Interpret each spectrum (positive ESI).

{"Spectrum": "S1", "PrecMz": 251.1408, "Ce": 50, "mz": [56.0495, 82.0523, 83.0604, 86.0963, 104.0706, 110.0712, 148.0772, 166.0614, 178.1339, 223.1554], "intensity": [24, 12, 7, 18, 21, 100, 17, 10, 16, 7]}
By mass alone: 104.0706 C4H10NO2+, 86.0963 C5H12N+, 83.0604 C4H7N2+, 56.0495 C3H6N+. The spectrum may be mixed. RT 9.1 min.

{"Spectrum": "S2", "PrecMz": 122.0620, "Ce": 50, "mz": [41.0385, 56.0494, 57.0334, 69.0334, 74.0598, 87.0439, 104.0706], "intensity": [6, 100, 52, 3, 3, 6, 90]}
No annotation. The spectrum may be mixed. RT 9.1 min.

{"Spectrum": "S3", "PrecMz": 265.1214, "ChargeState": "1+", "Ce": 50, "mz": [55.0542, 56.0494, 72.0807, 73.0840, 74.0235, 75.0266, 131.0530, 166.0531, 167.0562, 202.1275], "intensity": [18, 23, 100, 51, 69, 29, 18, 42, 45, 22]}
[M+H]+ of C10H20N2O4S; a weak lead is CC(C)C(N)C(=O)NC(CC[S+](C)[O-])C(=O)O or something close to it. RT 9.1 min.
Ranked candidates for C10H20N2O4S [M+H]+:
- CC(C)C(N)C(=O)NC(CC[S+](C)[O-])C(=O)O (0.60)
- other (0.40)
Annotated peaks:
- 166.0531 C5H12NO3S+ (loss of C5H9NO)
- 131.0530 C6H11OS+ (loss of C4H10N2O3)
- 74.0235 C2H4NO2+ (loss of C8H17NO2S)
- 72.0807 C4H10N+ (loss of C6H11NO4S)
- 56.0494 C3H6N+
- 55.0542 C4H7+

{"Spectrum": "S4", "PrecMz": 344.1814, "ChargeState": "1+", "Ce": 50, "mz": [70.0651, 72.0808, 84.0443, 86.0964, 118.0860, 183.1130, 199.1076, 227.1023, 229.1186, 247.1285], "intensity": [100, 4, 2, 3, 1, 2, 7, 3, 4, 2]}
[M+H]+ of C15H25N3O6; a weak lead is Pro-Glu-Val, CC(C)C(NC(=O)C(CCC(=O)O)NC(=O)C1CCCN1)C(=O)O or something close to it. RT 9.1 min.
Ranked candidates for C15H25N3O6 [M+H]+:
- Pro-Glu-Val, CC(C)C(NC(=O)C(CCC(=O)O)NC(=O)C1CCCN1)C(=O)O (0.45)
- other (0.55)
Annotated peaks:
- 199.1076 C9H15N2O3+ (loss of C6H11NO3)
- 70.0651 C4H8N+

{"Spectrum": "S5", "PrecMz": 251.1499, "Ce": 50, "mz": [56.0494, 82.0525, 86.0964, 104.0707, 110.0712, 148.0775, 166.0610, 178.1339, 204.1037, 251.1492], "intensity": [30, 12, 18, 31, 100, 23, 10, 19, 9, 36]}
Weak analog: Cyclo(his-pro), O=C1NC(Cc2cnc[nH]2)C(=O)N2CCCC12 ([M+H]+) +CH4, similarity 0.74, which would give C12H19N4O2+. By mass alone: 110.0712 C5H8N3+, 104.0707 C4H10NO2+, 86.0964 C5H12N+, 56.0494 C3H6N+. The spectrum may be mixed. RT 9.1 min.

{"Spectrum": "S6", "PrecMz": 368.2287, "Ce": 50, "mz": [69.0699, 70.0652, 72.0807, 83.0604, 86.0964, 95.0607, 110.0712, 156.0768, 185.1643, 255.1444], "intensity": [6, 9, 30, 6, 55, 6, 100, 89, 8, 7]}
C17H30N5O4+; most likely C17H29N5O4 as [M+H]+. No structure assigned. RT 9.1 min.
Ranked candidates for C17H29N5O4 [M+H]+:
- CCC(C)C(N)C(=O)NC(C(=O)NC(Cc1cnc[nH]1)C(=O)O)C(C)C (0.30)
- CC(C)CC(N)C(=O)NC(C(=O)NC(Cc1cnc[nH]1)C(=O)O)C(C)C (0.03)
- other (0.67)
Annotated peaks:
- 255.1444 C11H19N4O3+ (loss of C6H11NO)
- 185.1643 C10H21N2O+ (loss of C7H9N3O3)
- 156.0768 C6H10N3O2+
- 110.0712 C5H8N3+
- 95.0607 C5H7N2+
- 86.0964 C5H12N+
- 83.0604 C4H7N2+
- 72.0807 C4H10N+
- 70.0652 C4H8N+
- 69.0699 C5H9+

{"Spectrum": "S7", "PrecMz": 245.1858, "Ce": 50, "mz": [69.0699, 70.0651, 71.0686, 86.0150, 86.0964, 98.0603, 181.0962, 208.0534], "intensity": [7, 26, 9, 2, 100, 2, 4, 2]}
[M+H]+ of C12H24N2O3; a weak lead is H-Leu-Ile-OH, CCC(C)C(NC(=O)C(N)CC(C)C)C(=O)O or something close to it. RT 9.1 min.
Annotated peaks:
- 86.0964 C5H12N+ (loss of C7H13NO3)
- 70.0651 C4H8N+ (loss of C8H17NO3)
- 69.0699 C5H9+ (loss of C7H16N2O3)

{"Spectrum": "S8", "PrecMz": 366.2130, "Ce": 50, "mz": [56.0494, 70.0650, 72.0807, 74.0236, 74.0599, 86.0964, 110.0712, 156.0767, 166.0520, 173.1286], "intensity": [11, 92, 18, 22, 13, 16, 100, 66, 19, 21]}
[M+H]+ of C17H27N5O4; a weak lead is CCC(C)C(NC(=O)C1CCCN1)C(=O)NC(Cc1cnc[nH]1)C(=O)O or something close to it. RT 9.1 min.
Ranked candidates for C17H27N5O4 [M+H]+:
- CCC(C)C(NC(=O)C1CCCN1)C(=O)NC(Cc1cnc[nH]1)C(=O)O (0.18)
- CC(C)CC(NC(=O)C1CCCN1)C(=O)NC(Cc1cnc[nH]1)C(=O)O (0.08)
- other (0.74)
Annotated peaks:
- 173.1286 C8H17N2O2+ (loss of C9H11N3O2)
- 166.0520 C11H6N2+•
- 156.0767 C6H10N3O2+
- 110.0712 C5H8N3+
- 86.0964 C5H12N+
- 74.0599 C3H8NO+
- 74.0236 C2H4NO2+
- 72.0807 C4H10N+
- 70.0650 C4H8N+
- 56.0494 C3H6N+

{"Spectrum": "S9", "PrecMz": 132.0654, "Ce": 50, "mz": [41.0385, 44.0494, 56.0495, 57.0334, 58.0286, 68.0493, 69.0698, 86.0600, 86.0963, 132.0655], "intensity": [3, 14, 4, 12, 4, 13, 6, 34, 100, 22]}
The ion is C5H10NO3+. Much of the strong signal is not assigned to this ion. The spectrum may be mixed. RT 9.1 min.

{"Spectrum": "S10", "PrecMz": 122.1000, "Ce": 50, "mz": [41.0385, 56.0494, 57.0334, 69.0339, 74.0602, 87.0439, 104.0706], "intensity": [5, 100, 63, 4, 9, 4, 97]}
Unassigned. The spectrum may be mixed. RT 9.1 min.

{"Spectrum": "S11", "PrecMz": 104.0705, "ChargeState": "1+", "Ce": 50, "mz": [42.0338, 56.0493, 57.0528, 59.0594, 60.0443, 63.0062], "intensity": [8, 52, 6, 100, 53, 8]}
C4H10NO2+; most likely C4H9NO2 as [M+H]+. No structure assigned. RT 9.1 min.
Annotated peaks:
- 60.0443 C2H6NO+ (loss of C2H4O)
- 56.0493 C3H6N+ (loss of CH4O2)
- 42.0338 C2H4N+ (loss of C2H6O2)

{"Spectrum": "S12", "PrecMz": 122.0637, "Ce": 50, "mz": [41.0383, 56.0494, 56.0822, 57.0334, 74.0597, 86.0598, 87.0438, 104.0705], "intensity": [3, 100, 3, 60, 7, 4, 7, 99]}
Ion formula probably C4H12NOS+. Another ion of the same compound would help confirm this. The spectrum may be mixed. RT 9.1 min.
Annotated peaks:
- 86.0598 C4H8NO+ (loss of H4S)
- 74.0597 C3H8NO+ (loss of CH4S)
- 57.0334 C3H5O+ (loss of CH7NS)
- 56.0494 C3H6N+ (loss of CH6OS)

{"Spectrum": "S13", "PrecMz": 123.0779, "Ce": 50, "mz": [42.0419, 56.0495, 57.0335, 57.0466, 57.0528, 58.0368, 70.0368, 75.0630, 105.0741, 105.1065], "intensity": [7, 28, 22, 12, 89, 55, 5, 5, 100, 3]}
By mass alone: 57.0335 C3H5O+, 56.0495 C3H6N+. The spectrum may be mixed. RT 9.1 min.

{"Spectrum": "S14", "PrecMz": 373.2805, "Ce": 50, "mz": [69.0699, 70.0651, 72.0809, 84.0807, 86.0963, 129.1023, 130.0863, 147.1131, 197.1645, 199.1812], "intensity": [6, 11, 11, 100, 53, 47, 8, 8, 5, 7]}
[M+H]+ of C18H36N4O4; a weak lead is Leu-Lys-Leu, CC(C)CC(N)C(=O)NC(CCCCN)C(=O)NC(CC(C)C)C(=O)O or something close to it. Class: Polypeptides. RT 9.1 min.
Annotated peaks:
- 199.1812 C11H23N2O+ (loss of C7H14N2O3)
- 197.1645 C11H21N2O+ (loss of C7H16N2O3)
- 147.1131 C6H15N2O2+
- 130.0863 C6H12NO2+
- 129.1023 C6H13N2O+
- 86.0963 C5H12N+
- 84.0807 C5H10N+
- 72.0809 C4H10N+
- 70.0651 C4H8N+
- 69.0699 C5H9+

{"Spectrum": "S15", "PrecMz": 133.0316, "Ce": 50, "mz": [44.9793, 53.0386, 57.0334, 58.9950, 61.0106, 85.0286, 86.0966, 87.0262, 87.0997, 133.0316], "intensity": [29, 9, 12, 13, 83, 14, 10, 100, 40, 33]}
Mass differences fit CH2O2 to 87.0262, CH4S to 85.0286. By mass alone: 85.0286 C4H5O2+, 57.0334 C3H5O+, 53.0386 C4H5+. RT 9.1 min.

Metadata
Instrument: Thermo Orbitrap Exploris 240
Run type: pooled QC
Sample: material: Bacterial cells
Project: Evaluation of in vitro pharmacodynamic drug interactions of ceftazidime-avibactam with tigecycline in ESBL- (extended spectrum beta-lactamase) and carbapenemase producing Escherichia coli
